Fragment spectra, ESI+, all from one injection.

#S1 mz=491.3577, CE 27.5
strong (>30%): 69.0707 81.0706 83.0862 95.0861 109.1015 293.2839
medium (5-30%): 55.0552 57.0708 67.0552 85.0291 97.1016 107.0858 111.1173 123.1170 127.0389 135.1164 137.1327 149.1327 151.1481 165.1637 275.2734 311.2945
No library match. Ranked ion formulas (unconfirmed): C26H51O8+ (score 0.76, explains 79%). The first would be C26H50O8 as [M+H]+. Assuming C26H51O8+: fragments: 311.2945 C20H39O2+, 293.2839 C20H37O+, 165.1637 C12H21+, 151.1481 C11H19+, 149.1327 C11H17+, 137.1327 C10H17+, 135.1164 C10H15+, 127.0389 C6H7O3+, 123.1170 C9H15+, 111.1173 C8H15+, 109.1015 C8H13+, 107.0858 C8H11+, 97.1016 C7H13+, 95.0861 C7H11+, 85.0291 C4H5O2+, 83.0862 C6H11+, 81.0706 C6H9+, 69.0707 C5H9+, 67.0552 C5H7+, 57.0708 C4H9+, 55.0552 C4H7+. Mass differences fit C6H12O6 to 311.2945.

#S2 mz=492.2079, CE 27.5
strong (>30%): 131.0493 [C9H7O+] 163.0754 [C10H11O2+]
medium (5-30%): 69.0343 [C4H5O+] 85.0291 [C4H5O2+] 87.0447 [C4H7O2+] 97.0289 [C5H5O2+] 103.0547 [C8H7+] 115.0393 [C5H7O3+] 133.0499 [C5H9O4+]
weak (<5%): 57.0344 70.0662 150.0761 [C5H12NO4+] 192.1020
[M+NH4]+ of C21H30O12; a weak lead is COc1cc(C=CCO)ccc1OC1OC(COC2OCC(O)(CO)C2O)C(O)C(O)C1O or something close to it.
Possible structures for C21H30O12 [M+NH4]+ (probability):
COc1cc(C=CCO)ccc1OC1OC(CO)C(O)C(OC2OCC(O)(CO)C2O)C1O 6%
COc1cc(C=CCOC2OC(COC3OCC(O)(CO)C3O)C(O)C(O)C2O)ccc1O 4%
COc1cc(C=CCO)ccc1OC1OC(COC2OCC(O)(CO)C2O)C(O)C(O)C1O 4%
other 86%

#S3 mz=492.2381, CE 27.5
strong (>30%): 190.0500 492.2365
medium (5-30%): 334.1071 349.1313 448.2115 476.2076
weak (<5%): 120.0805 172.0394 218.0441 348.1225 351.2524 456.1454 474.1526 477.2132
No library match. Ranked ion formulas (unconfirmed): C29H34NO6+ (score 0.89, explains 71%). Assuming C29H34NO6+: main product ions: 476.2076 C28H30NO6+, 448.2115 C27H30NO5+, 348.1225 C21H18NO4+, 334.1071 C20H16NO4+, 190.0500 C10H8NO3+.

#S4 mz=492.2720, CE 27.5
strong (>30%): 71.0864 [C5H11+] 93.0704 [C7H9+] 99.0810 [C6H11O+] 151.1119 [C10H15O+] 179.1432 [C12H19O+] 351.2528 [C21H35O4+] 431.2203 [C21H36O7P+ (loss of C2H7NO)] 492.2750 [C23H43NO8P+ precursor]
medium (5-30%): 67.0550 [C5H7+] 79.0549 [C6H7+] 81.0706 [C6H9+] 91.0548 [C7H7+] 95.0863 [C7H11+] 98.9849 [H4O4P+] 107.0861 [C8H11+] 135.1169 [C10H15+] 161.1324 [C12H17+] 163.1114 [C11H15O+] 277.2158 [C18H29O2+] 320.0912 449.2297 [C21H38O8P+ (loss of C2H5N)] 474.2599
Tentative composition C23H43NO8P+.

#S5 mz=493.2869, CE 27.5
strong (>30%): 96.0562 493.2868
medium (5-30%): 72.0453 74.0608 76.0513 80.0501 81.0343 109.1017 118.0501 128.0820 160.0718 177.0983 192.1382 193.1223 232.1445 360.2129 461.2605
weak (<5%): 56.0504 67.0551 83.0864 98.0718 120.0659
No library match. No formula scored well. Mass differences fit CH4O to 461.2605. Fragments with one fitting formula: 128.0820 C5H10N3O+, 120.0659 C4H10NO3+, 118.0501 C4H8NO3+, 109.1017 C8H13+, 98.0718 C4H8N3+, 96.0562 C4H6N3+, 80.0501 C5H6N+.

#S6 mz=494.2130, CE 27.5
strong (>30%): 56.0505 [C3H6N+] 129.1024 [C6H13N2O+] 136.0758 [C8H10NO+] 137.0598 [C8H9O2+] 494.2088 [C23H32N3O9+ precursor]
medium (5-30%): 70.0660 [C4H8N+] 72.0452 [C3H6NO+] 81.0706 [C6H9+] 84.0815 [C5H10N+] 86.0969 [C5H12N+] 109.0653 [C7H9O+] 119.0497 [C8H7O+] 120.0810 [C8H10N+] 126.0915 [C7H12NO+] 154.0863 [C8H12NO2+] 177.0870 [C6H13N2O4+] 272.1279 [C16H18NO3+] 290.1388 [C16H20NO4+] 313.1389 [C14H21N2O6+] 317.1493 [C17H21N2O4+] 448.2077 [C22H30N3O7+ (loss of CH2O2)] 476.2026 [C23H30N3O8+ (loss of H2O)]
Tentative composition C23H32N3O9+.

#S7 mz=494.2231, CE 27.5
strong (>30%): 83.0863 [C6H11+] 121.0287 [C7H5O2+] 133.1015 [C10H13+] 211.1327 [C12H19O3+] 229.1437 [C12H21O4+]
medium (5-30%): 81.0341 [C5H5O+] 81.0708 [C6H9+] 85.0292 [C4H5O2+] 91.0549 [C7H7+] 97.0288 [C5H5O2+] 99.0445 [C5H7O2+] 105.0702 [C8H9+] 107.0863 [C8H11+] 109.0287 [C6H5O2+] 111.0808 [C7H11O+] 127.0394 [C6H7O3+] 139.0390 [C7H7O3+] 147.1168 [C11H15+] 165.1273 [C11H17O+] 193.1222 [C12H17O2+] 265.0708 [C13H13O6+] 283.0809
C21H36NO12+; most likely C21H32O12 as [M+NH4]+. No structure assigned.

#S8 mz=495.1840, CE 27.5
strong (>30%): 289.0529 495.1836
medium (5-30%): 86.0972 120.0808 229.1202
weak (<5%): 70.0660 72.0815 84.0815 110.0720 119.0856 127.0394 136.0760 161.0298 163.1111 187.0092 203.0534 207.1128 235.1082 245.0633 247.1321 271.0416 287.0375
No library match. No formula scored well. Fragments with one fitting formula: 120.0808 C8H10N+, 86.0972 C5H12N+. Commonly read as 120.0808 (phenylalanine immonium), 86.0972 (leucine or isoleucine immonium), though other structures fit.

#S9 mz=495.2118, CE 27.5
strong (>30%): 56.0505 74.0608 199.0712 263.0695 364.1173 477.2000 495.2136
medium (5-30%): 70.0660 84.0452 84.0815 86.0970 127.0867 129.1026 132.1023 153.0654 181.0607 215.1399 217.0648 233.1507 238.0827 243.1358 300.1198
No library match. No formula scored well. Fragments with one fitting formula: 132.1023 C6H14NO2+, 129.1026 C6H13N2O+, 127.0867 C6H11N2O+, 86.0970 C5H12N+. Commonly read as 86.0970 (leucine or isoleucine immonium), though other structures fit.

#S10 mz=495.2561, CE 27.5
strong (>30%): 110.0717 [C5H8N3+]
medium (5-30%): 179.0923 239.1135 249.0982 267.1087 [C11H15N4O4+] 380.1928 [C17H26N5O5+] 495.2599 [C22H35N6O7+ precursor]
weak (<5%): 86.0971 116.0710 221.1030 223.1556 [C11H19N4O+] 259.1193 352.1975
C22H35N6O7+; most likely C22H34N6O7 as [M+H]+. No structure assigned.

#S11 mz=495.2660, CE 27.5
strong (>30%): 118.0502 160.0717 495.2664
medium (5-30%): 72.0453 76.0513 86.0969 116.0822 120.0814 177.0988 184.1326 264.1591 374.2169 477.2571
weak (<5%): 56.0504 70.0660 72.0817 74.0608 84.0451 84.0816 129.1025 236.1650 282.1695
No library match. Ranked ion formulas (unconfirmed): C20H39N4O10+ (score 0.28, explains 69%). Fragments with one fitting formula: 120.0814 C8H10N+, 118.0502 C4H8NO3+, 116.0822 C4H10N3O+, 86.0969 C5H12N+.

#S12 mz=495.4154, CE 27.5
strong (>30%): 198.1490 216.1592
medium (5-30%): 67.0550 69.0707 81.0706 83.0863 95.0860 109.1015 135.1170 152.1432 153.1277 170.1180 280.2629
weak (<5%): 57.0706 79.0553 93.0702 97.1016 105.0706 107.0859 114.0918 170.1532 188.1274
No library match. Ranked ion formulas (unconfirmed): C29H55N2O4+ (score 0.54, explains 75%). The first would be C29H54N2O4 as [M+H]+. Assuming C29H55N2O4+: fragments: 216.1592 C11H22NO3+, 198.1490 C11H20NO2+, 170.1180 C9H16NO2+, 153.1277 C10H17O+, 152.1432 C10H18N+, 135.1170 C10H15+, 109.1015 C8H13+, 107.0859 C8H11+, 97.1016 C7H13+, 95.0860 C7H11+, 93.0702 C7H9+, 83.0863 C6H11+, 81.0706 C6H9+, 69.0707 C5H9+, 67.0550 C5H7+.

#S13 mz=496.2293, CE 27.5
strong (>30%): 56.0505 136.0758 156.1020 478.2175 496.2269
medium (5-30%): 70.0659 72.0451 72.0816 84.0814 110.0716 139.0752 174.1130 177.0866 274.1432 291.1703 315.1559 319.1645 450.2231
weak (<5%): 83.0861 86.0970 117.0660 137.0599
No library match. No formula scored well. Fragments with one fitting formula: 174.1130 C8H16NO3+, 156.1020 C8H14NO2+, 136.0758 C8H10NO+, 110.0716 C5H8N3+, 84.0814 C5H10N+, 72.0451 C3H6NO+. Commonly read as 136.0758 (tyrosine immonium), though other structures fit.

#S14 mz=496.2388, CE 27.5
strong (>30%): 85.0291 [C4H5O2+] 85.1018 [C6H13+] 113.0964 [C7H13O+] 213.1485 [C12H21O3+] 231.1590 [C12H23O4+]
medium (5-30%): 71.0863 [C5H11+] 79.0550 [C6H7+] 81.0707 [C6H9+] 93.0704 [C7H9+] 95.0862 [C7H11+] 99.0810 [C6H11O+] 109.0287 [C6H5O2+] 127.0393 [C6H7O3+] 135.1169 [C10H15+] 147.1170 [C11H15+] 149.1323 [C11H17+] 151.1120 [C10H15O+] 167.1431 [C11H19O+] 195.1379 [C12H19O2+] 285.1696 [C15H25O5+] 425.1804 [C21H29O9+ (loss of H9NO3)] 443.1902
C21H38NO12+; most likely C21H34O12 as [M+NH4]+. No structure assigned.

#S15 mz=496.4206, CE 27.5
strong (>30%): 57.0709 [C4H9+] 71.0863 [C5H11+] 89.0603 479.3942 [C26H55O7+ (loss of NH3)]
medium (5-30%): 85.1019 [C6H13+] 133.0861 177.1121 283.1762 [C12H27O7+] 285.2776 496.4205 [C26H58NO7+ precursor]
weak (<5%): 69.0707 [C5H9+] 73.0655 83.0866 97.1014 329.3074 479.3278
[M+NH4]+ of C26H54O7; a weak lead is 3,6,9,12,15,18-Hexaoxadotriacontan-1-ol, CCCCCCCCCCCCCCOCCOCCOCCOCCOCCOCCO or something close to it.
Possible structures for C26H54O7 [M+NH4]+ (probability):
3,6,9,12,15,18-Hexaoxadotriacontan-1-ol, CCCCCCCCCCCCCCOCCOCCOCCOCCOCCOCCO 57%
other 43%

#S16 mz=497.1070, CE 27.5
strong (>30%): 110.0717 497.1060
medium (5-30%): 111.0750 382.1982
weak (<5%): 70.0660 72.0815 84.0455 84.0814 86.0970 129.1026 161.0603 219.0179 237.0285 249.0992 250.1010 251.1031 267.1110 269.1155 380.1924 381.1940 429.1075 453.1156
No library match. No formula scored well. Fragments with one fitting formula: 110.0717 C5H8N3+, 86.0970 C5H12N+, 84.0814 C5H10N+. Commonly read as 110.0717 (histidine immonium), 86.0970 (leucine or isoleucine immonium), though other structures fit.

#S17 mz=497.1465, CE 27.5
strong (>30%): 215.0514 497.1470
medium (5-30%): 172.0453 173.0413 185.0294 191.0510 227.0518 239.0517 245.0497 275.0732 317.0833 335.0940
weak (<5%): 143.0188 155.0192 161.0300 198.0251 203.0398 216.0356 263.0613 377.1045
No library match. No formula scored well. Mass differences fit C6H10O5 to 335.0940, C6H12O6 to 317.0833, C12H20O10 to 173.0413.

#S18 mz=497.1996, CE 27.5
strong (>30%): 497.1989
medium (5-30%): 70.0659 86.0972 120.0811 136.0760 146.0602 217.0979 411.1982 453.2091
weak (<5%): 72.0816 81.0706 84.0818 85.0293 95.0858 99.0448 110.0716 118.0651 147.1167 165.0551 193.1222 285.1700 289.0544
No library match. No formula scored well. Fragments with one fitting formula: 147.1167 C11H15+, 136.0760 C8H10NO+, 120.0811 C8H10N+, 118.0651 C8H8N+, 110.0716 C5H8N3+, 99.0448 C5H7O2+, 95.0858 C7H11+. Commonly read as 136.0760 (tyrosine immonium), 120.0811 (phenylalanine immonium), 110.0716 (histidine immonium), though other structures fit.

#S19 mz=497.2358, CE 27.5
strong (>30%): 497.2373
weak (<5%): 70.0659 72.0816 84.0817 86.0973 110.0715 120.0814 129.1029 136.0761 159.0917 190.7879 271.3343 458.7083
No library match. No formula scored well. Fragments with one fitting formula: 159.0917 C10H11N2+, 136.0761 C8H10NO+, 129.1029 C6H13N2O+, 120.0814 C8H10N+, 110.0715 C5H8N3+. Commonly read as 136.0761 (tyrosine immonium), 120.0814 (phenylalanine immonium), 110.0715 (histidine immonium), though other structures fit.

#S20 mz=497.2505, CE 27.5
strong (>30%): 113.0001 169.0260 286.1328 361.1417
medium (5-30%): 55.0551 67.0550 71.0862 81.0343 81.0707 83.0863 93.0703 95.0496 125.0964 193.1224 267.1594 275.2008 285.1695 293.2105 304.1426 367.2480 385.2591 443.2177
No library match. No formula scored well. Fragments with one fitting formula: 125.0964 C8H13O+, 95.0496 C6H7O+, 93.0703 C7H9+, 71.0862 C5H11+.

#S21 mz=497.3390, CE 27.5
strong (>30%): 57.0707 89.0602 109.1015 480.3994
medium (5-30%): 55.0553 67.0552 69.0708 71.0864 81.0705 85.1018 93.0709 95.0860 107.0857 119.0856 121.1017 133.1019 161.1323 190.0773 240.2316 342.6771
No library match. No formula scored well. Fragments with one fitting formula: 161.1323 C12H17+, 133.1019 C10H13+, 121.1017 C9H13+, 119.0856 C9H11+, 109.1015 C8H13+, 107.0857 C8H11+, 95.0860 C7H11+, 89.0602 C4H9O2+, 85.1018 C6H13+, 81.0705 C6H9+. Commonly read as 89.0602 (polyethylene glycol unit), though other structures fit.

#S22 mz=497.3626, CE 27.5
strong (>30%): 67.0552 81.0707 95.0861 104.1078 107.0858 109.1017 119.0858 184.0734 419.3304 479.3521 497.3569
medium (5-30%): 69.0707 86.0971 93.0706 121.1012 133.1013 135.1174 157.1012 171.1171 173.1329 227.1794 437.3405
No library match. No formula scored well. Mass differences fit H2O to 479.3521. Fragments with one fitting formula: 173.1329 C13H17+, 171.1171 C13H15+, 157.1012 C12H13+, 135.1174 C10H15+, 133.1013 C10H13+, 121.1012 C9H13+, 119.0858 C9H11+, 109.1017 C8H13+, 107.0858 C8H11+, 95.0861 C7H11+, 86.0971 C5H12N+.

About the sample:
Study organism: Astragalus membranaceus
Acquired on: Q Exactive
Title: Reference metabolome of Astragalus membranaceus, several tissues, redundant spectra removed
